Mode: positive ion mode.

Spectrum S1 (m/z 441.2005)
177.054 (rel. 100)(C10H9O3+ feruloyl acylium) 145.027 (rel. 26)(C9H5O2+) 265.152 (rel. 17)(C14H21N2O3+) 178.059 (rel. 15) 149.060 (rel. 10)(C9H9O2+) 146.032 (rel. 6) 117.036 (rel. 6) 266.157 (rel. 6).
Identity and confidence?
Likely Diferuloyl putrescine, COc1cc(C=CC(=O)NCCCCNC(=O)C=Cc2ccc(O)c(OC)c2)ccc1O (C24H28N2O6, [M+H]+). Class: Cinnamic acids and derivatives. Estimated probability 0.79. RT 4.9 min.
Ranked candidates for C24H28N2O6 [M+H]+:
- Diferuloyl putrescine, COc1cc(C=CC(=O)NCCCCNC(=O)C=Cc2ccc(O)c(OC)c2)ccc1O: 0.79
- other: 0.21

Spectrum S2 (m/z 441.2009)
177.053 (rel. 100)(C10H9O3+) 145.026 (rel. 32) 117.033 (rel. 15)(C8H5O+) 178.056 (rel. 15) 265.158 (rel. 13)(C19H21O+) 146.031 (rel. 11) 149.061 (rel. 7) 120.080 (rel. 6)(C8H10N+) 362.159 (rel. 6)(C19H24NO6+ loss of C5H5N) 248.130 (rel. 6) 214.131 (rel. 5) 179.112 (rel. 5) 244.008 (rel. 5) 132.056 (rel. 5) 178.093 (rel. 5) 323.003 (rel. 5) 332.954 (rel. 5) 217.091 (rel. 5) 312.945 (rel. 5) 117.050 (rel. 5) 292.123 (rel. 5) 130.085 (rel. 4)(C6H12NO2+) 369.180 (rel. 4)(C21H25N2O4+ loss of C3H4O2) 272.100 (rel. 4) 360.226 (rel. 4) 135.115 (rel. 4)(C10H15+) 187.100 (rel. 4) 233.014 (rel. 4).
What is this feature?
Tentatively Diferuloyl putrescine, COc1cc(C=CC(=O)NCCCCNC(=O)C=Cc2ccc(O)c(OC)c2)ccc1O (C24H28N2O6, [M+H]+). Estimated probability 0.55. RT 4.9 min.
Ranked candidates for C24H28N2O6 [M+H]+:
- Diferuloyl putrescine, COc1cc(C=CC(=O)NCCCCNC(=O)C=Cc2ccc(O)c(OC)c2)ccc1O: 0.55
- COc1cc(C=CC(=O)N(CCCCN)C(=O)C=Cc2ccc(O)c(OC)c2)ccc1O: 0.06
- other: 0.39

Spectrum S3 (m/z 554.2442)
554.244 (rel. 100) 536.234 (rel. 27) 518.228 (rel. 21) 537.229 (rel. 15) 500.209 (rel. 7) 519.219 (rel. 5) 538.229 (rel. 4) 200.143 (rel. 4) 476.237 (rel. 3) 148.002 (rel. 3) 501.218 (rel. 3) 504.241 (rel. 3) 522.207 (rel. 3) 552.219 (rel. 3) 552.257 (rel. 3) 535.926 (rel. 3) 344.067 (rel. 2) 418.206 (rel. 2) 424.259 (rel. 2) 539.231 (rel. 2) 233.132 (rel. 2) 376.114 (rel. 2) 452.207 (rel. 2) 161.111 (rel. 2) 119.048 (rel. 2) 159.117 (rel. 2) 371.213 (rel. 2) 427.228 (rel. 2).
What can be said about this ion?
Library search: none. No confident formula. Losses from the precursor: H2O to 536.234. Low-mass fragments fit 159.117 C12H15+. RT 5.0 min.

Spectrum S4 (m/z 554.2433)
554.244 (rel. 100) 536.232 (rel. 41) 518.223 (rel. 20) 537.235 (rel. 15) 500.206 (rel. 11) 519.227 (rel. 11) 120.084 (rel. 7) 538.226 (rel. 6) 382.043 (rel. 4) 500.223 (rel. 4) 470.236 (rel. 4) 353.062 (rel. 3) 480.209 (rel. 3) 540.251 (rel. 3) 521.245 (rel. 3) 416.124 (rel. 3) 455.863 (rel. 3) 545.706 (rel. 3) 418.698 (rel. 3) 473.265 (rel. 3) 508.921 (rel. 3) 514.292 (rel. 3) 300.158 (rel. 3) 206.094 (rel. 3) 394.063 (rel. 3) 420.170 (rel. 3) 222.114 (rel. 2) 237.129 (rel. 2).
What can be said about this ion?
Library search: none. No confident formula. Losses from the precursor: H2O to 536.232, 2 H2O to 518.223. RT 5.0 min.

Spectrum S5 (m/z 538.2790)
148.003 (rel. 100) 411.249 (rel. 28) 502.258 (rel. 25) 536.264 (rel. 15) 520.265 (rel. 13)(C26H43NNaO6S+ loss of H2O) 149.007 (rel. 13) 413.266 (rel. 11) 412.251 (rel. 11) 518.256 (rel. 10) 484.244 (rel. 10) 393.236 (rel. 9) 395.253 (rel. 9) 519.252 (rel. 7) 521.262 (rel. 7) 504.262 (rel. 6) 503.262 (rel. 6) 414.269 (rel. 6) 522.258 (rel. 5) 486.246 (rel. 4)(C22H41NNaO7S+ loss of C4H4) 126.022 (rel. 4)(C2H8NO3S+) 485.252 (rel. 4) 429.253 (rel. 4).
Annotation?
Likely Taurocholic acid, CC(CCC(=O)NCCS(=O)(=O)O)C1CCC2C3C(O)CC4CC(O)CCC4(C)C3CC(O)C12C or a close isomer (C26H45NO7S, [M+Na]+). Class: Steroids and steroid derivatives. Estimated probability 0.76. RT 5.2 min.
Ranked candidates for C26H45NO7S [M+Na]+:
- taurohyocholic acid, CC(CCC(=O)NCCS(=O)(=O)O)C1CCC2C3C(O)C(O)C4CC(O)CCC4(C)C3CCC12C: 0.16
- Taurocholic acid, CC(CCC(=O)NCCS(=O)(=O)O)C1CCC2C3C(O)CC4CC(O)CCC4(C)C3CC(O)C12C: 0.12
- CC(CCC(=O)NCCS(=O)(=O)O)C1CCC2C3CC(O)C4CC(O)CCC4(C)C3CC(O)C12C: 0.04
- CC(CCC(=O)NCCS(=O)(=O)O)C1CCC2C3C(O)CC4CC(O)CCC4(C)C3C(O)CC12C: 0.03
- other: 0.65

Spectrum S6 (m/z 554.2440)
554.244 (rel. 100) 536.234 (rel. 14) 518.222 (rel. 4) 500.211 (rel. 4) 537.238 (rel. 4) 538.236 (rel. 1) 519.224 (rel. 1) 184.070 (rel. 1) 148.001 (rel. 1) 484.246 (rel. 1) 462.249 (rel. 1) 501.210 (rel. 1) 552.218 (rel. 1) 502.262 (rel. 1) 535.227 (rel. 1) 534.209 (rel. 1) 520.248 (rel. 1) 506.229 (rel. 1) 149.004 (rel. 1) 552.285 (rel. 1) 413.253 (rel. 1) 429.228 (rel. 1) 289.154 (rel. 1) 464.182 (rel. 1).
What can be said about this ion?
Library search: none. No confident formula. Losses from the precursor: H2O to 536.234, 2 H2O to 518.222, 3 H2O to 500.211. RT 5.7 min.

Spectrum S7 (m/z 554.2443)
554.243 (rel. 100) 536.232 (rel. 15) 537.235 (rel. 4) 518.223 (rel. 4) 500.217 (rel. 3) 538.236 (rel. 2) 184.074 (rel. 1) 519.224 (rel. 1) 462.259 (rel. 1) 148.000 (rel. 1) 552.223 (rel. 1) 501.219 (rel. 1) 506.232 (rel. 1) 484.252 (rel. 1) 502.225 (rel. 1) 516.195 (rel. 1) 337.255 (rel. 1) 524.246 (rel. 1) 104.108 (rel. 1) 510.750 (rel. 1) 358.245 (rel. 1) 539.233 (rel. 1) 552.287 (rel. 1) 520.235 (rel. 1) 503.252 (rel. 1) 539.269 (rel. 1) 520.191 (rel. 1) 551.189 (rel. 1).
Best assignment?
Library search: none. No confident formula. Losses from the precursor: H2O to 536.232, 2 H2O to 518.223. RT 5.7 min.

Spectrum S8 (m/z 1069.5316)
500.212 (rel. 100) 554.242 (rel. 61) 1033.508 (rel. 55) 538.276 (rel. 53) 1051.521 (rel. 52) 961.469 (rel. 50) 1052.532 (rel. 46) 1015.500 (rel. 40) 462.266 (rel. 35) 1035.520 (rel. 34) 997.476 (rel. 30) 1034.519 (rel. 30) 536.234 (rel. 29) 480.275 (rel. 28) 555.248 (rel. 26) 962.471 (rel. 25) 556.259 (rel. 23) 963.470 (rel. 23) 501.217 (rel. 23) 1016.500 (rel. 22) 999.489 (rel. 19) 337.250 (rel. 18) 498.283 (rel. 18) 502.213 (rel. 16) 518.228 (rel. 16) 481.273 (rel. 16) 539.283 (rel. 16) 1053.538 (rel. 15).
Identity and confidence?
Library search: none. No confident formula. Losses from the precursor: H2O to 1051.521, 2 H2O to 1033.508, 3 H2O to 1015.500. RT 5.7 min.

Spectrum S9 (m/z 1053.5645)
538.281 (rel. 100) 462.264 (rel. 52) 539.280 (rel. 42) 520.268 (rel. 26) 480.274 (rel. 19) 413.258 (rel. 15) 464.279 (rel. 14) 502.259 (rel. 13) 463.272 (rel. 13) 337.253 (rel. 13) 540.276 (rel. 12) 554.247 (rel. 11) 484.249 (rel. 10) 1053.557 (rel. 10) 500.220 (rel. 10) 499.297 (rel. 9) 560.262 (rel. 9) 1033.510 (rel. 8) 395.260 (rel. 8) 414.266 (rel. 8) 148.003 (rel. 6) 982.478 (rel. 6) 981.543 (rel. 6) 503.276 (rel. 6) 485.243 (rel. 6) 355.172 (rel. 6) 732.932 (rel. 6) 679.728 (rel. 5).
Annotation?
Composition C52H90N2NaO14S2+; not identified further. Much of the strong signal is not assigned to this ion. RT 5.7 min.

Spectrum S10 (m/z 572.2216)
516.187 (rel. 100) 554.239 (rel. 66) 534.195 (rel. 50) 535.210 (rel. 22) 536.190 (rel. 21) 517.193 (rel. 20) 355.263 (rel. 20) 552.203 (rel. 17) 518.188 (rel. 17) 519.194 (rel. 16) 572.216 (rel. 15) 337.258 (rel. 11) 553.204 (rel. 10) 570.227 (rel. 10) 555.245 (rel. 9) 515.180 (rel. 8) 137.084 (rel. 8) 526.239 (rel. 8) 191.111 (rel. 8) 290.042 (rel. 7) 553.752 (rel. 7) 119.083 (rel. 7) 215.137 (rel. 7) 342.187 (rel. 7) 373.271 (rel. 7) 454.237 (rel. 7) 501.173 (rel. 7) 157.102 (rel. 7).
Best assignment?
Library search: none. No confident formula. Losses from the precursor: 3 H2O to 518.188. Low-mass fragments fit 157.102 C12H13+. RT 5.8 min.

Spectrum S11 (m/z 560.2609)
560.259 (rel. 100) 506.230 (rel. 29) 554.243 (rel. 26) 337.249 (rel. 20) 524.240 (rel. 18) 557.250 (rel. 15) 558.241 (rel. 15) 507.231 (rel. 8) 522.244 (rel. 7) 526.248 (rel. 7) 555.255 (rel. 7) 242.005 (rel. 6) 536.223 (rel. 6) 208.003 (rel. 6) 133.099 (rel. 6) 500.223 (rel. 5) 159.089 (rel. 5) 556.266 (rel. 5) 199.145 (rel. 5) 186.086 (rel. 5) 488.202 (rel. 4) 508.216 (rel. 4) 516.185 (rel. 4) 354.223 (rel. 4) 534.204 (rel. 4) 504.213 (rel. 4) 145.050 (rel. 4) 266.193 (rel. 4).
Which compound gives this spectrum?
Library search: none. No confident formula. Losses from the precursor: 2 H2O to 524.240, 3 H2O to 506.230. RT 5.8 min.

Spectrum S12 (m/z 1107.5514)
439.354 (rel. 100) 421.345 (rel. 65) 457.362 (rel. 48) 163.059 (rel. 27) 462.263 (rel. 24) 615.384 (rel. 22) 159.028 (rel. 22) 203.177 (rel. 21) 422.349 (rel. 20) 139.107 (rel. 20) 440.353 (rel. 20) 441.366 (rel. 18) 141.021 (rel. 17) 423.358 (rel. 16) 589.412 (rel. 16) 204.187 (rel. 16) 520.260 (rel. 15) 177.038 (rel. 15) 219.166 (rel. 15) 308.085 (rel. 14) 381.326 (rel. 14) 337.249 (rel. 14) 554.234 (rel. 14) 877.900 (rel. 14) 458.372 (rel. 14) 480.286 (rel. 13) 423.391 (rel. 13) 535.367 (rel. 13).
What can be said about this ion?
[M+H]+ of C53H86O24; a weak lead is Soyasaponin A2, CC1(C)CC2C3=CCC4C5(C)CCC(OC6OC(C(=O)O)C(O)C(O)C6OC6OC(CO)C(O)C(O)C6O)C(C)(CO)C5CCC4(C)C3(C)CCC2(C)C(OC2OCC(O)C(OC3OC(CO)C(O)C(O)C3O)C2O)C1O or something close to it. RT 5.8 min.

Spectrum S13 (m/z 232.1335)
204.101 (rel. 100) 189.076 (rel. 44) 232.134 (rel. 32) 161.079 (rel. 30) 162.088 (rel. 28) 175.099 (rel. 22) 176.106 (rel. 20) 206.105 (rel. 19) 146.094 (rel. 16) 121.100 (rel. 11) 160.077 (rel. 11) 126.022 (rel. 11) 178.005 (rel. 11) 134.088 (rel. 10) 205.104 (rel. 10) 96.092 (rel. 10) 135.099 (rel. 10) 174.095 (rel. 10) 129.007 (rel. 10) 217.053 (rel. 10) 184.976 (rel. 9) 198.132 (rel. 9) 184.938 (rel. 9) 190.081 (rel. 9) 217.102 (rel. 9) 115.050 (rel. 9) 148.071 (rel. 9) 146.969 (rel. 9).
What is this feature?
Ion C14H18NO2+, likely [M+H]+ of C14H17NO2; structure open. RT 5.9 min.

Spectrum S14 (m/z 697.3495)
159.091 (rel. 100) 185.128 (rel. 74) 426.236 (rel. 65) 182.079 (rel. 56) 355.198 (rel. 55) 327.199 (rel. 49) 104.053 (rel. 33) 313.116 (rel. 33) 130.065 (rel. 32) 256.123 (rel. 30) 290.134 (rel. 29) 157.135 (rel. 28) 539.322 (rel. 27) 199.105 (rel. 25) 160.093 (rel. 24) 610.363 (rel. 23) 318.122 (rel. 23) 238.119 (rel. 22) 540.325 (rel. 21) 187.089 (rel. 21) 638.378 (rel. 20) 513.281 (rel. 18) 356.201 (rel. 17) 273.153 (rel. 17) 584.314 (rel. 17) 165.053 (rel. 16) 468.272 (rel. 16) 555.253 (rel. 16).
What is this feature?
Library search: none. No confident formula. Low-mass fragments fit 159.091 C10H11N2+, 130.065 C9H8N+. RT 6.0 min.

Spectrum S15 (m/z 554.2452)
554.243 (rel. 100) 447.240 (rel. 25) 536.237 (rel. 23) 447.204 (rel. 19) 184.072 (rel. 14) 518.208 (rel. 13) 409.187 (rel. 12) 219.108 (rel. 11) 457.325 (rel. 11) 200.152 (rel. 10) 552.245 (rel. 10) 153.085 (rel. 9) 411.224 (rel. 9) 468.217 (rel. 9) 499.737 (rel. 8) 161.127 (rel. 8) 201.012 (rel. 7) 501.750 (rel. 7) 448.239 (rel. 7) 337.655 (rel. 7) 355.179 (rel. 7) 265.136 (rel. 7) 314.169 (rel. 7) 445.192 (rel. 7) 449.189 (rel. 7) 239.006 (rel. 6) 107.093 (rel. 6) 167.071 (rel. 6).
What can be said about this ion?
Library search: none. No confident formula. Losses from the precursor: H2O to 536.237. RT 6.3 min.

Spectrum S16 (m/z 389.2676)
355.261 (rel. 100) 353.246 (rel. 64)(C24H33O2+ loss of 2 H2O) 335.235 (rel. 64)(C24H31O+ loss of 3 H2O) 159.116 (rel. 62)(C12H15+) 199.146 (rel. 48) 337.249 (rel. 41) 145.101 (rel. 33)(C11H13+) 245.151 (rel. 32) 161.130 (rel. 27) 211.146 (rel. 26) 119.085 (rel. 25)(C9H11+) 107.083 (rel. 25) 133.101 (rel. 25)(C10H13+) 195.136 (rel. 25) 149.132 (rel. 24)(C11H17+) 354.253 (rel. 24)(C24H34O2+•) 225.164 (rel. 23)(C17H21+) 175.111 (rel. 23)(C12H15O+) 227.141 (rel. 22)(C16H19O+) 147.116 (rel. 22)(C11H15+) 135.116 (rel. 21)(C10H15+) 131.086 (rel. 21)(C10H11+) 336.239 (rel. 21) 371.251 (rel. 21) 215.144 (rel. 20) 183.115 (rel. 20) 243.138 (rel. 20)(C16H19O2+) 271.169 (rel. 20)(C18H23O2+).
Best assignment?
Composition C24H37O4+; not identified further. Class: Steroids and steroid derivatives. Estimated probability 1.00. RT 6.3 min.

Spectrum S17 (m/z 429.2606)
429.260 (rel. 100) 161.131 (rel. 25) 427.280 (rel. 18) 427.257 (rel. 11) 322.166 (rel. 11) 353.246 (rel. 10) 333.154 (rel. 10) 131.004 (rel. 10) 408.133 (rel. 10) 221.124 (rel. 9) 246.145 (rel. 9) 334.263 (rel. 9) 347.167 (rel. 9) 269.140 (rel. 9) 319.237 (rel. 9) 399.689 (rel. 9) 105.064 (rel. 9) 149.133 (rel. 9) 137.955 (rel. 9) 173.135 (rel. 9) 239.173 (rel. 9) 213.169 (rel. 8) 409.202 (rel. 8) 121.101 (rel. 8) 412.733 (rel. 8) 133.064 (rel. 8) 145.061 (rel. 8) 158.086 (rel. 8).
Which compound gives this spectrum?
Ion formula probably C24H38NaO5+. This scan alone may not settle the call. RT 6.3 min.

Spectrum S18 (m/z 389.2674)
355.262 (rel. 100) 159.116 (rel. 71)(C12H15+) 353.246 (rel. 64)(C24H33O2+ loss of 2 H2O) 335.237 (rel. 56)(C24H31O+ loss of 3 H2O) 211.145 (rel. 51) 337.252 (rel. 44) 133.100 (rel. 39)(C10H13+) 147.117 (rel. 31)(C11H15+) 145.100 (rel. 30)(C11H13+) 185.133 (rel. 28)(C14H17+) 119.085 (rel. 28)(C9H11+) 135.116 (rel. 28)(C10H15+) 354.248 (rel. 27) 161.130 (rel. 26) 195.135 (rel. 26) 143.084 (rel. 24)(C11H11+) 317.223 (rel. 24)(C24H29+ loss of H8O4) 223.149 (rel. 24) 177.124 (rel. 23) 271.166 (rel. 22) 259.169 (rel. 22)(C17H23O2+) 336.239 (rel. 21) 297.191 (rel. 20) 213.162 (rel. 19)(C16H21+) 253.156 (rel. 19) 95.086 (rel. 19)(C7H11+) 105.068 (rel. 18) 131.085 (rel. 18)(C10H11+).
Annotation?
Composition C24H37O4+; not identified further. Class: Steroids and steroid derivatives. Estimated probability 1.00. RT 6.4 min.

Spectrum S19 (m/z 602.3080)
179.047 (rel. 100) 162.022 (rel. 56)(C5H8NO3S+) 277.217 (rel. 44) 233.056 (rel. 40)(C11H9N2O4+) 473.259 (rel. 27) 295.226 (rel. 25)(C18H31O3+) 179.141 (rel. 24)(C10H17N3+•) 308.087 (rel. 24)(C13H14N3O6+) 278.218 (rel. 23) 130.051 (rel. 22) 245.059 (rel. 21) 215.048 (rel. 18) 171.101 (rel. 17)(C9H15O3+) 125.094 (rel. 15) 161.133 (rel. 15)(C12H17+) 455.255 (rel. 14) 144.009 (rel. 14) 447.251 (rel. 12) 174.094 (rel. 11)(C8H16NOS+) 193.994 (rel. 11)(C4H4NO8+) 371.244 (rel. 11) 602.310 (rel. 11)(C28H48N3O9S+ (precursor)) 228.119 (rel. 11)(C6H18N3O6+) 527.280 (rel. 10)(C26H43N2O7S+ loss of C2H5NO2) 202.089 (rel. 10)(C9H16NO2S+) 243.110 (rel. 10)(C14H15N2O2+) 370.235 (rel. 10) 163.025 (rel. 10).
Identity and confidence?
Ion C28H48N3O9S+, likely [M+H]+ of C28H47N3O9S; structure open. Class: Carboxylic acids and derivatives. Estimated probability 0.85. RT 6.4 min.
Ranked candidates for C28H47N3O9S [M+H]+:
- CCCCCC(=O)CC(C=CCCCCCCCC(=O)O)SCC(NC(=O)CCC(N)C(=O)O)C(=O)NCC(=O)O (in silico): 0.19
- other: 0.81

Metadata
Sample origin: Mus musculus
Instrument: maXis
Study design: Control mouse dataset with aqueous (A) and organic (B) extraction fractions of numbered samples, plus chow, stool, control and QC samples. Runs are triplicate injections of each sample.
Preparation in this study: Aqueous and organic extraction fractions; LC-MS on a Bruker maXis QTOF.
Extract: aqueous
Study: Mouse dataset
Tags: Mouse
Repository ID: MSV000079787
